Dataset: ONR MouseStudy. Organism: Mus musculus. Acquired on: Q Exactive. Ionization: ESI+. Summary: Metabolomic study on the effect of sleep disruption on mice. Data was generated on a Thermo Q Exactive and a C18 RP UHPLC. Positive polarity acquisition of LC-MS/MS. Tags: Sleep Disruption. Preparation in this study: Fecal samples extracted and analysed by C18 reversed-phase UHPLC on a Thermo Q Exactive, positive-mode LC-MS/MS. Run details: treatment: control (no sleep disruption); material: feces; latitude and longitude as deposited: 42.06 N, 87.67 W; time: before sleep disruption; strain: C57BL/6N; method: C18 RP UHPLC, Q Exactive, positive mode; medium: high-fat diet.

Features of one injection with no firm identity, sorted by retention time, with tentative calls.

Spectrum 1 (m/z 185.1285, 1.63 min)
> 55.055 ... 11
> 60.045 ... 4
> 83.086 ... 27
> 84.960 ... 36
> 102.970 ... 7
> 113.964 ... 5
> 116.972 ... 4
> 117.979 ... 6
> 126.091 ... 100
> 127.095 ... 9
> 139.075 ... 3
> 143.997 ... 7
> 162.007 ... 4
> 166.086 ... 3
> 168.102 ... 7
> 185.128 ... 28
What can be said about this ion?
C9H17N2O2+; most likely C9H16N2O2 as [M+H]+. No structure assigned. A better scan would help confirm this.
Assigned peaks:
  55.055 C4H7+ (loss of C5H10N2O2)
  83.086 C6H11+ (loss of C3H6N2O2)
  126.091 C7H12NO+ (loss of C2H5NO)
  168.102 C9H14NO2+ (loss of NH3)
  185.128 C9H17N2O2+ (precursor)

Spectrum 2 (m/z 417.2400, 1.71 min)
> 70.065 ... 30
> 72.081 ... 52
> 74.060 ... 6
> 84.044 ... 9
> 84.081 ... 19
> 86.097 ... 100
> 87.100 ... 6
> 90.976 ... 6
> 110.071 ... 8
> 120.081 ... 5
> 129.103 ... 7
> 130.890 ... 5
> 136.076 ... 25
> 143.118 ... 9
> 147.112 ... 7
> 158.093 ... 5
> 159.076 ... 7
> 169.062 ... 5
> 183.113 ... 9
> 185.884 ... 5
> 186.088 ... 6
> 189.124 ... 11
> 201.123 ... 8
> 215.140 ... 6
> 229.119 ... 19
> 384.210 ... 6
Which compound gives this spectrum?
By mass alone: 147.112 C6H15N2O2+, 143.118 C7H15N2O+, 120.081 C8H10N+, 86.097 C5H12N+, 84.081 C5H10N+, 84.044 C4H6NO+, 74.060 C3H8NO+, 72.081 C4H10N+, 70.065 C4H8N+. Often a marker: 86.097 (leucine or isoleucine immonium), 84.081 (lysine or pipecolate immonium), 70.065 (proline immonium); isomers are possible. No confident formula. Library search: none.

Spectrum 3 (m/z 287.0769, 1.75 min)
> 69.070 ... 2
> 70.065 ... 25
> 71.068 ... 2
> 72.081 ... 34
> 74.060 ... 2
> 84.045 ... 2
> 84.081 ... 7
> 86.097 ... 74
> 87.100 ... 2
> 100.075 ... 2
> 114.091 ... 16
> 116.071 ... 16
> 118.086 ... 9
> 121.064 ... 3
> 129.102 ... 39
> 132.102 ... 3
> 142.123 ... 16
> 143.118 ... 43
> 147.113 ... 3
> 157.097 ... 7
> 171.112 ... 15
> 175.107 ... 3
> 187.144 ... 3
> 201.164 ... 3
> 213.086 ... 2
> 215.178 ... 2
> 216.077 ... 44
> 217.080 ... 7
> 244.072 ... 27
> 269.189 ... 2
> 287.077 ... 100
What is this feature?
Precursor loses HNCO to 244.072. By mass alone: 116.071 C5H10NO2+, 86.097 C5H12N+, 84.081 C5H10N+, 72.081 C4H10N+, 70.065 C4H8N+. Often a marker: 86.097 (leucine or isoleucine immonium), 70.065 (proline immonium); isomers are possible. No confident formula. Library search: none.

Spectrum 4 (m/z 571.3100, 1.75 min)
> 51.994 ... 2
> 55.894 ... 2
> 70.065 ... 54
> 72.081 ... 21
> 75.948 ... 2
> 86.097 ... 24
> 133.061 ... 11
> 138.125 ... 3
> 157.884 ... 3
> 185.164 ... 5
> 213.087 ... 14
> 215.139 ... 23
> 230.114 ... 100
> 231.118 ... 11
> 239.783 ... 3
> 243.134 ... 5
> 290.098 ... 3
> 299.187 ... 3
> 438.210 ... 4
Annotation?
By mass alone: 86.097 C5H12N+, 72.081 C4H10N+, 70.065 C4H8N+. Often a marker: 86.097 (leucine or isoleucine immonium), 70.065 (proline immonium); isomers are possible. No confident formula. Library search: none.

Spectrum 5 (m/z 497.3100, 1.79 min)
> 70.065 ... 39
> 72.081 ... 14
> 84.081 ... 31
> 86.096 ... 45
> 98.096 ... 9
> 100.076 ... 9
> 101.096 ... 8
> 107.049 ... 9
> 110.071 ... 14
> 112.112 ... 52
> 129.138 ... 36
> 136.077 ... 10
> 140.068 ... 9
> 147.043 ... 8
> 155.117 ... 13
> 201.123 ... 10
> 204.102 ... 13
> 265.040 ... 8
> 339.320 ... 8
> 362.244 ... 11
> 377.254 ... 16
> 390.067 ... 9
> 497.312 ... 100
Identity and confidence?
C28H41N4O4+; most likely C28H40N4O4 as [M+H]+. No structure assigned.
Candidates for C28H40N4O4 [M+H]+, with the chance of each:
  O=C1CC(c2ccc(O)cc2)NCCCNCCCCN(C(=O)CCc2ccc(O)cc2)CCCN1 (in silico), p=20%
  something else, p=80%
Assigned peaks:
  70.065 C4H8N+
  72.081 C4H10N+
  84.081 C5H10N+
  86.096 C5H12N+
  98.096 C6H12N+
  100.076 C5H10NO+
  101.096 C6H13O+
  107.049 C7H7O+
  110.071 C5H8N3+
  112.112 C7H14N+
  129.138 C7H17N2+
  136.077 C8H10NO+
  140.068 C5H8N4O+•
  147.043 C9H7O2+
  155.117 C8H15N2O+
  201.123 C9H17N2O3+
  204.102 C12H14NO2+
  362.244 C20H32N3O3+ (loss of C8H9NO)
  377.254 C20H33N4O3+ (loss of C8H8O)
  497.312 C28H41N4O4+ (precursor)

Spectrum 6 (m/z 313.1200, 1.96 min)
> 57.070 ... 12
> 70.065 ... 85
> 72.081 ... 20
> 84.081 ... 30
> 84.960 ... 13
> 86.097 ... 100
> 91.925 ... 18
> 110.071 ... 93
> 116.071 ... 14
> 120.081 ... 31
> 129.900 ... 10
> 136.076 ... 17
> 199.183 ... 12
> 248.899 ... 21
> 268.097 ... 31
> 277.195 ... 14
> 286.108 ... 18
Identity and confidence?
By mass alone: 120.081 C8H10N+, 116.071 C5H10NO2+, 86.097 C5H12N+, 84.081 C5H10N+, 72.081 C4H10N+, 70.065 C4H8N+, 57.070 C4H9+. Often a marker: 120.081 (phenylalanine immonium), 86.097 (leucine or isoleucine immonium), 84.081 (lysine or pipecolate immonium); isomers are possible. No confident formula. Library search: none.

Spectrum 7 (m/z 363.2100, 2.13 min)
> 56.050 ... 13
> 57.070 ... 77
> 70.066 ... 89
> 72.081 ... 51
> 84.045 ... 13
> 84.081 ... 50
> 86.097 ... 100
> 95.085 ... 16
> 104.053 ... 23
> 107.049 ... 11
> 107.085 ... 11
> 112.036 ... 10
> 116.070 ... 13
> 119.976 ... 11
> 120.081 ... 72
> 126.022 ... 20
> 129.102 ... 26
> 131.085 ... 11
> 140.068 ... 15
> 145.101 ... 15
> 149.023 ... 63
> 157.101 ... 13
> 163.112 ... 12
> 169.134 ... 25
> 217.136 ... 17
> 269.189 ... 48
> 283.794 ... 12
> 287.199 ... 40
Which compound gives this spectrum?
Best ion formula, uncertain: C19H28N3O4+. The selected precursor is its M+1 isotope peak.

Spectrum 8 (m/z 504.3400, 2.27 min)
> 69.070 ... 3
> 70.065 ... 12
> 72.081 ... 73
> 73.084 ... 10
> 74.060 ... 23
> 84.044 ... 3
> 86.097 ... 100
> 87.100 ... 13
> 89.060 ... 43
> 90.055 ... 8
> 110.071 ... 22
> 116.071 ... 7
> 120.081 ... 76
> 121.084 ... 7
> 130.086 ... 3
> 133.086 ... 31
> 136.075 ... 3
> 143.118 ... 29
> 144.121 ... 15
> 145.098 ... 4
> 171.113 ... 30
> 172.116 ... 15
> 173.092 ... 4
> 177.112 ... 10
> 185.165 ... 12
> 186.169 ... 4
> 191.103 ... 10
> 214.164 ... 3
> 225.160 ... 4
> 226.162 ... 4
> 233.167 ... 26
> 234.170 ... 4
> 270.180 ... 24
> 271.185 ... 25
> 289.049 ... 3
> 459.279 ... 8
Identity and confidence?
Best ion formula, uncertain: C22H50NO11+. A better scan would help confirm this.
Assigned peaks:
  89.060 C4H9O2+
  133.086 C6H13O3+
  177.112 C8H17O4+
  459.279 C20H43O11+ (loss of C2H7N)

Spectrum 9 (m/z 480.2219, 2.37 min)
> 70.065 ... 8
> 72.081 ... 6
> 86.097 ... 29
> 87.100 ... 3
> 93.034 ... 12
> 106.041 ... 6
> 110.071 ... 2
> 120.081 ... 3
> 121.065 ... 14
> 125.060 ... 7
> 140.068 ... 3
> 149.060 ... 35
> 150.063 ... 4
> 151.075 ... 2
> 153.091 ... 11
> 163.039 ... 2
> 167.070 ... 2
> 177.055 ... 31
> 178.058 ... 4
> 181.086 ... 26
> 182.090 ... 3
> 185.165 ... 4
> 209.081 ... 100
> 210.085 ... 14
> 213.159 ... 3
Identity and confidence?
Best ion formula, uncertain: C24H34NO9+.
Assigned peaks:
  93.034 C6H5O+
  121.065 C8H9O+
  125.060 C7H9O2+
  149.060 C9H9O2+
  153.091 C9H13O2+
  177.055 C10H9O3+
  181.086 C10H13O3+
  209.081 C11H13O4+

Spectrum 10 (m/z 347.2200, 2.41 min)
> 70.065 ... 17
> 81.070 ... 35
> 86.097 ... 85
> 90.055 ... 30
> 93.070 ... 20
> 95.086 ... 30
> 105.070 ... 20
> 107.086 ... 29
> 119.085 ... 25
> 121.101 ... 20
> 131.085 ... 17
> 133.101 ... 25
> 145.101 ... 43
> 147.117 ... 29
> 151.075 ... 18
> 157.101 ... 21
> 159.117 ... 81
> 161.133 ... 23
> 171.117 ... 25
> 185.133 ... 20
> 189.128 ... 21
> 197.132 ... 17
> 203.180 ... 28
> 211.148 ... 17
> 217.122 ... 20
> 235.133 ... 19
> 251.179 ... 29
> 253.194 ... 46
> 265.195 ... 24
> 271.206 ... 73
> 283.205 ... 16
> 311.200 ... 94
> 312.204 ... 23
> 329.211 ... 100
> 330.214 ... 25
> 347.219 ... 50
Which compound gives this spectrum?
Precursor loses H2O to 329.211, 2 H2O to 311.200, CH2O2 + H2O to 283.205. By mass alone: 171.117 C13H15+, 161.133 C12H17+, 159.117 C12H15+, 157.101 C12H13+, 147.117 C11H15+, 145.101 C11H13+, 133.101 C10H13+, 131.085 C10H11+, 121.101 C9H13+, 119.085 C9H11+, 107.086 C8H11+, 105.070 C8H9+, 95.086 C7H11+, 93.070 C7H9+, 90.055 C3H8NO2+, 86.097 C5H12N+, 81.070 C6H9+, 70.065 C4H8N+. Often a marker: 86.097 (leucine or isoleucine immonium), 70.065 (proline immonium); isomers are possible. No confident formula. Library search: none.

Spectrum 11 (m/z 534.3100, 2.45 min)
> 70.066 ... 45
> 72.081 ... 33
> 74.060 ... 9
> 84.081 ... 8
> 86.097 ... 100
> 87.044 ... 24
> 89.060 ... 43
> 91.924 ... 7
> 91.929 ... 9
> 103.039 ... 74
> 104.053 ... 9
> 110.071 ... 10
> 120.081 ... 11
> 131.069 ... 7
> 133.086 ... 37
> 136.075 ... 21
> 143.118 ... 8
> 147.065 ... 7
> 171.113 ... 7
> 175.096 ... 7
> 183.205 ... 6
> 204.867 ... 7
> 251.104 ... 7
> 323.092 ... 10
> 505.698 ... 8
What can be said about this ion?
Best ion formula, uncertain: C22H48NO13+.
Assigned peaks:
  87.044 C4H7O2+
  89.060 C4H9O2+
  103.039 C4H7O3+
  133.086 C6H13O3+
  147.065 C6H11O4+
  175.096 C8H15O4+

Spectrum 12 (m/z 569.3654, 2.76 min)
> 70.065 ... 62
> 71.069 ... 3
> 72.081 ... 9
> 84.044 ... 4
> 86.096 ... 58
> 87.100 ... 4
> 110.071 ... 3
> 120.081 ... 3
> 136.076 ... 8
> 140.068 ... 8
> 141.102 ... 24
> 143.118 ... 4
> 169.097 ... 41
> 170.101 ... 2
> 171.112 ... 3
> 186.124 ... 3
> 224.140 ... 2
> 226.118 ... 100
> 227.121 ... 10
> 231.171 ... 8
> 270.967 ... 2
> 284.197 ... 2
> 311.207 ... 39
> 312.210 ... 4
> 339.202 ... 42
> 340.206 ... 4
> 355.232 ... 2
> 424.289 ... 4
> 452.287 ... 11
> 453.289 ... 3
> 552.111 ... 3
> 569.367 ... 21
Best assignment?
Best ion formula, uncertain: C27H49N6O7+. This spectrum alone may not be enough to confirm it.
Assigned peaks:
  70.065 C4H8N+
  72.081 C4H10N+
  86.096 C5H12N+
  136.076 C8H10NO+
  141.102 C7H13N2O+
  143.118 C7H15N2O+
  169.097 C8H13N2O2+
  226.118 C10H16N3O3+
  231.171 C11H23N2O3+
  339.202 C16H27N4O4+
  452.287 C22H38N5O5+ (loss of C5H11NO2)
  569.367 C27H49N6O7+ (precursor)

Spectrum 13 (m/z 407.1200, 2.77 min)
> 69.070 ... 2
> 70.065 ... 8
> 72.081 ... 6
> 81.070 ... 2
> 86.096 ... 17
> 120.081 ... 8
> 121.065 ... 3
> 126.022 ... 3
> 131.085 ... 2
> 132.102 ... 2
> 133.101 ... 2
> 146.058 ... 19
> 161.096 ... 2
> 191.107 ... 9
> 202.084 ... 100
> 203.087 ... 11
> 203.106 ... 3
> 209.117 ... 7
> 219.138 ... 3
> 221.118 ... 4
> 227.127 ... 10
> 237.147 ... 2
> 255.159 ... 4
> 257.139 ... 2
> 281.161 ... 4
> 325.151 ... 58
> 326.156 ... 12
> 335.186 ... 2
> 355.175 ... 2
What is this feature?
By mass alone: 120.081 C8H10N+, 86.096 C5H12N+, 72.081 C4H10N+, 70.065 C4H8N+. Often a marker: 86.096 (leucine or isoleucine immonium); isomers are possible. No confident formula. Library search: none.

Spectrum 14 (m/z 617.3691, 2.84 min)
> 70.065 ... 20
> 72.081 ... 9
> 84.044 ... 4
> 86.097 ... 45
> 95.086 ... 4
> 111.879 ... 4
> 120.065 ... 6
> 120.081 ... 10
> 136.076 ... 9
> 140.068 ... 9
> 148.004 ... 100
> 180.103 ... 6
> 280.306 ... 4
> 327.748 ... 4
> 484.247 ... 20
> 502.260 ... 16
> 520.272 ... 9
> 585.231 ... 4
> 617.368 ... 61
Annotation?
By mass alone: 120.081 C8H10N+, 120.065 C4H10NO3+, 86.097 C5H12N+, 72.081 C4H10N+, 70.065 C4H8N+. Often a marker: 86.097 (leucine or isoleucine immonium), 70.065 (proline immonium); isomers are possible. No confident formula. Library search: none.

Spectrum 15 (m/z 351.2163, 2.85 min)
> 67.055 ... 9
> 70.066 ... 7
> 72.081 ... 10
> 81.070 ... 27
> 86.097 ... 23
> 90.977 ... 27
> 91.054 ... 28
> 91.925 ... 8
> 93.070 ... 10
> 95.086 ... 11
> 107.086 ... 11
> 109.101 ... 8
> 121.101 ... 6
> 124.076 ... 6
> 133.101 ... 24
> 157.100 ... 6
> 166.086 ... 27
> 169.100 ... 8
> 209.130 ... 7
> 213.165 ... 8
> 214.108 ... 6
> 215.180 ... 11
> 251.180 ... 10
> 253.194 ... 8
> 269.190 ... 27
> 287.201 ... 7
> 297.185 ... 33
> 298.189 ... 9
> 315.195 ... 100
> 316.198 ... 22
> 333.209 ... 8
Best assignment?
Precursor loses 2 H2O to 315.195, 3 H2O to 297.185. By mass alone: 157.100 C12H13+, 133.101 C10H13+, 124.076 C7H10NO+, 121.101 C9H13+, 109.101 C8H13+, 107.086 C8H11+, 95.086 C7H11+, 93.070 C7H9+, 91.054 C7H7+, 86.097 C5H12N+, 81.070 C6H9+, 72.081 C4H10N+, 70.066 C4H8N+, 67.055 C5H7+. Often a marker: 91.054 (benzyl or tropylium), 86.097 (leucine or isoleucine immonium); isomers are possible. No confident formula. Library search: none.

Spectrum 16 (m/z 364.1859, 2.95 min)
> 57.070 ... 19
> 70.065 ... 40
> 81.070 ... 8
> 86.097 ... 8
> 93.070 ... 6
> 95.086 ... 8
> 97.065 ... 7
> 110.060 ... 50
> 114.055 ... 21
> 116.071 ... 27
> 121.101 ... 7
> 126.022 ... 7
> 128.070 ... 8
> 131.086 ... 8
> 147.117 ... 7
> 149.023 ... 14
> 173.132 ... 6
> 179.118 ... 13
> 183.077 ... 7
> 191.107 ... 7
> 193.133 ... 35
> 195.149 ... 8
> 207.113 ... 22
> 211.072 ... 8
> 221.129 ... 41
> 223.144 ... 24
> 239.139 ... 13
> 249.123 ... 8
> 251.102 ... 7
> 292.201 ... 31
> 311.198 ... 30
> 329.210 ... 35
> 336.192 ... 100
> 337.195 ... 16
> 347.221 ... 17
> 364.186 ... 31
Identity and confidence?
Precursor loses CO to 336.192. By mass alone: 147.117 C11H15+, 131.086 C10H11+, 121.101 C9H13+, 116.071 C5H10NO2+, 114.055 C5H8NO2+, 95.086 C7H11+, 93.070 C7H9+, 86.097 C5H12N+, 81.070 C6H9+, 70.065 C4H8N+, 57.070 C4H9+. Often a marker: 70.065 (proline immonium); isomers are possible. Formula candidates: C18H26N3O5+ 0.19. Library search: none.
